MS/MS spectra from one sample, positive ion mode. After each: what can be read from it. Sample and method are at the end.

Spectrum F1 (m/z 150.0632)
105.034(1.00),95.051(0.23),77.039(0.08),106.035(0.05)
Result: Composition C9H9O2+; not identified further. The selected precursor is its M+1 isotope peak. (p = 0.95). Retention 37 s.

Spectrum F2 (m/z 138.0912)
105.045(1.00),103.054(0.93) C8H7+ loss of H2O + NH3,121.065(0.59) C8H9O+ loss of NH3,91.055(0.55) C7H7+ loss of CH5NO,77.039(0.46) C6H5+ loss of C2H7NO,95.050(0.36) C6H7O+ loss of C2H5N,104.058(0.16),93.071(0.15) C7H9+ loss of CH3NO,106.048(0.14),102.047(0.07)
Result: Composition C8H12NO+; not identified further. Likely class: Benzene and substituted derivatives. (p = 1.00). Retention 24 s.

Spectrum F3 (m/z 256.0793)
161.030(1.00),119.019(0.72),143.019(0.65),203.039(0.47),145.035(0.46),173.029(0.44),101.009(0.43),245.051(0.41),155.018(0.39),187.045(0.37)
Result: Unknown. Retention 17 s.

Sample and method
Source: Homo sapiens
Acquired on: maXis
Preparation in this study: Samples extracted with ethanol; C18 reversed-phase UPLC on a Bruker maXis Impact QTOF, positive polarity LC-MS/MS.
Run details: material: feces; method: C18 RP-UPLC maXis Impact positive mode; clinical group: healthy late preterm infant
